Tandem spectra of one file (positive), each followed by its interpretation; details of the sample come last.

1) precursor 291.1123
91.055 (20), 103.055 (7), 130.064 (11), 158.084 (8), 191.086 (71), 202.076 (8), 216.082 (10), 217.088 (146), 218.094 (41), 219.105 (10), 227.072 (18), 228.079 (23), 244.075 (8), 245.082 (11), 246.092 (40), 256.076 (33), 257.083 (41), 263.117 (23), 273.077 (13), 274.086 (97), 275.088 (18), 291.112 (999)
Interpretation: Ion C18H15N2O2+, likely [M+H]+ of C18H14N2O2; structure open. Retention time: 5.4 min.
Fragment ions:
m/z 291.112 precursor
m/z 274.086 C18H12NO2+
m/z 263.117 C17H15N2O+
m/z 257.083 C18H11NO+•
m/z 256.076 C18H10NO+
m/z 246.092 C17H12NO+
m/z 244.075 C17H10NO+
m/z 228.079 C17H10N+
m/z 227.072 C17H9N+•
m/z 217.088 C16H11N+•
m/z 216.082 C16H10N+
m/z 191.086 C15H11+
m/z 130.064 C9H8N+
m/z 103.055 C8H7+
m/z 91.055 C7H7+

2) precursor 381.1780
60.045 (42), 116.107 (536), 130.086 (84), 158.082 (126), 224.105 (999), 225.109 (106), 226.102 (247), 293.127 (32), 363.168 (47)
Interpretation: Low-mass fragments fit 158.082 C7H12NO3+, 130.086 C6H12NO2+, 116.107 C6H14NO+. No formula scored well. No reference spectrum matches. Retention time: 5.4 min.

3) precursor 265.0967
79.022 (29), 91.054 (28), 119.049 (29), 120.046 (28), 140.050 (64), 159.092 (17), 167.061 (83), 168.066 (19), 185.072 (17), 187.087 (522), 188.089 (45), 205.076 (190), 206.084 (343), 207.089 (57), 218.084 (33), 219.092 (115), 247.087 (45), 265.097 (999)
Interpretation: Composition C16H13N2O2+; not identified further. Retention time: 5.4 min.
Fragment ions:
m/z 265.097 precursor
m/z 247.087 C16H11N2O+
m/z 219.092 C15H11N2+
m/z 206.084 C14H10N2+•
m/z 205.076 C14H9N2+
m/z 167.061 C11H7N2+
m/z 140.050 C10H6N+
m/z 119.049 C8H7O+
m/z 91.054 C7H7+

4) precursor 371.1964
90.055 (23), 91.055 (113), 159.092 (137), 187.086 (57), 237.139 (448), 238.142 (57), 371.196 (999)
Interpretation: Ion C21H27N2O4+, likely [M+H]+ of C21H26N2O4; structure open. Likely class: Benzene and substituted derivatives. This scan alone may not settle the call. Retention time: 5.4 min.
Chance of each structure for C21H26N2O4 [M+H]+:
CCN(CC)CCOC(=O)c1ccc(NC(=O)C(O)c2ccccc2)cc1 (in silico), p=0.15
other, p=0.85
Fragment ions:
m/z 371.196 precursor
m/z 237.139 C16H17N2+
m/z 187.086 C11H11N2O+
m/z 159.092 C10H11N2+
m/z 91.055 C7H7+
m/z 90.055 C3H8NO2+

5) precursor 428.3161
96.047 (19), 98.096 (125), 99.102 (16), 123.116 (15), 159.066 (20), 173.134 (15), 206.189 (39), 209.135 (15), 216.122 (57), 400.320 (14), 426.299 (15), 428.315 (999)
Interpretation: Tentative composition C27H42NO3+. Retention time: 5.5 min.

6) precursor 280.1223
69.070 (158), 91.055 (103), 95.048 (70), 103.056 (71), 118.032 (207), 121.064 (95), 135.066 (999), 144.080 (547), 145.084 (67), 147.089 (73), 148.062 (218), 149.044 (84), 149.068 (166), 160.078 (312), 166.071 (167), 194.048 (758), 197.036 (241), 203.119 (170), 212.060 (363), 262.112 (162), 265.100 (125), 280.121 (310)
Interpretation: Mass differences fit H2O to 262.112, C5H8 to 212.060. Low-mass fragments fit 144.080 C10H10N+, 91.055 C7H7+, 69.070 C5H9+. No formula scored well. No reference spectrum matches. Retention time: 5.5 min.

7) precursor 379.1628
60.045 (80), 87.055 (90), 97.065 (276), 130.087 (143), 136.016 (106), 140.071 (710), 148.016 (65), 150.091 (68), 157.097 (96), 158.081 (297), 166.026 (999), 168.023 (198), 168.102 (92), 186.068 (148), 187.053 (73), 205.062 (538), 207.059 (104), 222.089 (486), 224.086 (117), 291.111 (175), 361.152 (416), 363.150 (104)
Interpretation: Mass differences fit H2O to 361.152. Low-mass fragments fit 157.097 C7H13N2O2+, 150.091 C9H12NO+, 130.087 C6H12NO2+, 97.065 C6H9O+, 87.055 C3H7N2O+, 60.045 C2H6NO+. Ranked ion formulas (unconfirmed): C20H24N2NaO4+, score 0.11. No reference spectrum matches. Retention time: 5.5 min.

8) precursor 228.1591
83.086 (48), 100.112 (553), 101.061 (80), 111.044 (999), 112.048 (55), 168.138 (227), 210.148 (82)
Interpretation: Ion C12H22NO3+, likely [M+H]+ of C12H21NO3; structure open. Retention time: 5.5 min.
Chance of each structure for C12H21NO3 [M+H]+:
C=CCCCCNC(=O)CCCCC(=O)O (in silico), p=0.09
6-(cyclohexylamino)-6-oxohexanoic acid, O=C(O)CCCCC(=O)NC1CCCCC1, p=0.06
other, p=0.85
Fragment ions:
m/z 168.138 C10H18NO+
m/z 111.044 C6H7O2+
m/z 100.112 C6H14N+
m/z 83.086 C6H11+

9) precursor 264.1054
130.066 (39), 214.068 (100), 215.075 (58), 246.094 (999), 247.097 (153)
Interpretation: Mass differences fit H2O to 246.094. Ranked ion formulas (unconfirmed): C14H18NO2S+, score 0.85. The first would be C14H17NO2S as [M+H]+. Under C14H18NO2S+: peaks explained: 246.094 C14H16NOS+, 214.068 C13H12NS+. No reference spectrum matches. Retention time: 5.6 min.

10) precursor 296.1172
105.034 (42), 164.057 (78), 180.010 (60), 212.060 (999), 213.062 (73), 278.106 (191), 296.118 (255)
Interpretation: Tentative composition C12H18N5O2S+. Retention time: 5.7 min.
Fragment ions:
m/z 296.118 precursor
m/z 278.106 C12H16N5OS+
m/z 212.060 C7H10N5OS+
m/z 164.057 C6H6N5O+
m/z 105.034 C7H5O+

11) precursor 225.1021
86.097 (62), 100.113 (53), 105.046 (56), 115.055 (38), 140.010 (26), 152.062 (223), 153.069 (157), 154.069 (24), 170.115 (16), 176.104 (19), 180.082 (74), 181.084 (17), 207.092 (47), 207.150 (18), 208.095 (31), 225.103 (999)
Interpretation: Tentative composition C14H13N2O+. Retention time: 5.7 min.
Fragment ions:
m/z 225.103 precursor
m/z 207.092 C14H11N2+
m/z 153.069 C12H9+
m/z 152.062 C12H8+•
m/z 115.055 C9H7+
m/z 105.046 C6H5N2+

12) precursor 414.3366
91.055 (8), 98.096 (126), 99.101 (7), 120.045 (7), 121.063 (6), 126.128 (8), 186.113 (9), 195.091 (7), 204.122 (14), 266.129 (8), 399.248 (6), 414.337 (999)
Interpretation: Tentative composition C27H44NO2+. Retention time: 5.7 min.
Chance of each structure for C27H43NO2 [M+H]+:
Veralkamine, CC1CCC(C(C)C2(C)C3=CCC4C(CC=C5CC(O)CCC54C)C3CC2O)NC1, p=0.42
Ziebeimine, CC1CCC2C(C)C3=C(CN2C1)C1CC2C(CC(O)C4CC(O)CCC42C)C1CC3, p=0.10
CC1CCCC(CCC2C(C)C(OCc3ccccc3)C(C)C3CC(C)(C)OC23)N1, p=0.03
other, p=0.45
Fragment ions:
m/z 414.337 precursor
m/z 126.128 C8H16N+
m/z 120.045 C7H6NO+
m/z 98.096 C6H12N+
m/z 91.055 C7H7+

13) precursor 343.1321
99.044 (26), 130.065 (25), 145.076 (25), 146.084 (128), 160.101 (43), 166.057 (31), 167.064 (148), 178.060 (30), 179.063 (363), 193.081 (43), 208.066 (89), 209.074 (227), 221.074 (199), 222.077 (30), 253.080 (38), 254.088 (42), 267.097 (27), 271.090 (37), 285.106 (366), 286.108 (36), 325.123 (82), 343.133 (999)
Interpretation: Mass differences fit H2O to 325.123. Low-mass fragments fit 145.076 C9H9N2+, 130.065 C9H8N+, 99.044 C5H7O2+. No formula scored well. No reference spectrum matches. Retention time: 5.8 min.

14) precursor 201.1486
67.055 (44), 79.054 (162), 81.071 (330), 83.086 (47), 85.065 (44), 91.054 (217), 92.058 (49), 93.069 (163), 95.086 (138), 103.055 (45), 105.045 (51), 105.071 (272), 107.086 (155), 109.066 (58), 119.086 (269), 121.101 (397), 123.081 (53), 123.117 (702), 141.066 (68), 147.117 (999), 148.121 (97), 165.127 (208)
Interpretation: Ion C11H21O3+, likely [M+H]+ of C11H20O3; structure open. Retention time: 5.9 min.
Fragment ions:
m/z 165.127 C11H17O+
m/z 147.117 C11H15+
m/z 123.117 C9H15+
m/z 123.081 C8H11O+
m/z 121.101 C9H13+
m/z 119.086 C9H11+
m/z 107.086 C8H11+
m/z 105.071 C8H9+
m/z 95.086 C7H11+
m/z 93.069 C7H9+
m/z 91.054 C7H7+
m/z 85.065 C5H9O+
m/z 83.086 C6H11+
m/z 81.071 C6H9+
m/z 79.054 C6H7+

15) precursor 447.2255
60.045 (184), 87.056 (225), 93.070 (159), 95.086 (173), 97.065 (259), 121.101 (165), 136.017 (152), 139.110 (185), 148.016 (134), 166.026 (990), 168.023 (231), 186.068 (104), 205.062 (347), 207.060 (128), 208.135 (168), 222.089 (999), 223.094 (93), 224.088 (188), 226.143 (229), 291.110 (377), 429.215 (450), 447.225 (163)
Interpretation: Mass differences fit H2O to 429.215. Low-mass fragments fit 121.101 C9H13+, 95.086 C7H11+, 93.070 C7H9+, 60.045 C2H6NO+. No formula scored well. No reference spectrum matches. Retention time: 6.0 min.

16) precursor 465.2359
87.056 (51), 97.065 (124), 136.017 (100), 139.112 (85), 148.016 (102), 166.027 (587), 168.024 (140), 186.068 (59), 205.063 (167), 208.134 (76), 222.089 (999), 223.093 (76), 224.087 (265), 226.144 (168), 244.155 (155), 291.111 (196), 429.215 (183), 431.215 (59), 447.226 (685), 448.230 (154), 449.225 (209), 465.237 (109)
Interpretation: Mass differences fit H2O to 447.226, 2 H2O to 429.215. Low-mass fragments fit 139.112 C9H15O+, 97.065 C6H9O+, 87.056 C3H7N2O+. No formula scored well. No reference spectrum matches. Retention time: 6.0 min.

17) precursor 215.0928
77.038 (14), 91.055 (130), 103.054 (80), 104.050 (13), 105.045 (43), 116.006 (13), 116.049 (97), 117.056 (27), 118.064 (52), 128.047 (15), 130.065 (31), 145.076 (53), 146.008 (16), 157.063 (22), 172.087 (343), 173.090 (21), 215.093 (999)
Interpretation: Tentative composition C11H11N4O+. Retention time: 6.0 min.
Fragment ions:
m/z 215.093 precursor
m/z 172.087 C10H10N3+
m/z 145.076 C9H9N2+
m/z 130.065 C9H8N+
m/z 118.064 C8H8N+
m/z 116.049 C8H6N+
m/z 105.045 C6H5N2+
m/z 103.054 C8H7+
m/z 91.055 C7H7+
m/z 77.038 C6H5+

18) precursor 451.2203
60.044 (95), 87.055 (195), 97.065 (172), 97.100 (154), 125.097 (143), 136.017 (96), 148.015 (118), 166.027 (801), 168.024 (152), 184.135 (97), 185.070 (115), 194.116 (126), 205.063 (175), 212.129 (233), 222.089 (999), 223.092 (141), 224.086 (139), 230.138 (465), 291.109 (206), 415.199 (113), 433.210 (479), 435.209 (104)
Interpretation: Mass differences fit H2O to 433.210, 2 H2O to 415.199. Low-mass fragments fit 125.097 C8H13O+, 97.100 C7H13+, 97.065 C6H9O+, 87.055 C3H7N2O+, 60.044 C2H6NO+. No formula scored well. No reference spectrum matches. Retention time: 6.0 min.

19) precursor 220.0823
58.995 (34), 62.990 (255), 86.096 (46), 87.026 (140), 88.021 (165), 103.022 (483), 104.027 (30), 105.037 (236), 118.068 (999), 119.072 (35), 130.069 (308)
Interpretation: Ranked ion formulas (unconfirmed): C9H18NOS2+, score 0.87. The first would be C9H17NOS2 as [M+H]+. Under C9H18NOS2+: peaks explained: 130.069 C6H12NS+, 118.068 C5H12NS+, 105.037 C4H9OS+, 103.022 C4H7OS+, 88.021 C3H6NS+, 87.026 C4H7S+, 86.096 C5H12N+, 62.990 CH3OS+. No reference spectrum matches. Retention time: 6.1 min.

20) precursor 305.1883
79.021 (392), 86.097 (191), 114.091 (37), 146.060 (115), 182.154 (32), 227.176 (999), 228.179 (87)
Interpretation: Low-mass fragments fit 86.097 C5H12N+. Commonly read as 86.097 (leucine or isoleucine immonium), though other structures fit. Ranked ion formulas (unconfirmed): C14H29N2O3S+, score 0.27. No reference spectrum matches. Retention time: 6.1 min.

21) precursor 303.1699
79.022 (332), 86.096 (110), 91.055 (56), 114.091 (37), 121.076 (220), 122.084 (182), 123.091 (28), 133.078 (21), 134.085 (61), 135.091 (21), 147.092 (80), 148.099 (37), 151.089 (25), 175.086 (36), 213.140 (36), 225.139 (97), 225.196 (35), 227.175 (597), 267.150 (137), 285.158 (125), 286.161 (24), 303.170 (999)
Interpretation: Mass differences fit 2 H2O to 267.150. Low-mass fragments fit 121.076 C7H9N2+, 91.055 C7H7+, 86.096 C5H12N+. Commonly read as 86.096 (leucine or isoleucine immonium), though other structures fit. No formula scored well. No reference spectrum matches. Retention time: 6.1 min.

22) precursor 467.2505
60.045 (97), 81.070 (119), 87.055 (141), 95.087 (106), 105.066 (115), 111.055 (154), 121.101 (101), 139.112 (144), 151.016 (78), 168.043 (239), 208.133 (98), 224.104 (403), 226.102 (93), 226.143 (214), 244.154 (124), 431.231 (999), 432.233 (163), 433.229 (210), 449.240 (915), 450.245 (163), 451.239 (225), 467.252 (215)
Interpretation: Mass differences fit H2O to 449.240, 2 H2O to 431.231. Low-mass fragments fit 121.101 C9H13+, 111.055 C5H7N2O+, 87.055 C3H7N2O+, 81.070 C6H9+, 60.045 C2H6NO+. No formula scored well. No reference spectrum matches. Retention time: 6.1 min.

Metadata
Species: Streptomyces sp. BRA-346
MS platform: ESI-qQTOF Impact II
Study design: Streptomyces sp. BRA-346 was cultured in A1 medium with or without chemical elicitors to induce epoxyketone peptide production. Crude ethyl acetate extracts and 50% methanol C8 fractions were compared by UPLC-MS/MS and molecular networking.
Dose: 50 uM
Treatment: sodium butyrate
Medium: A1 medium
Title: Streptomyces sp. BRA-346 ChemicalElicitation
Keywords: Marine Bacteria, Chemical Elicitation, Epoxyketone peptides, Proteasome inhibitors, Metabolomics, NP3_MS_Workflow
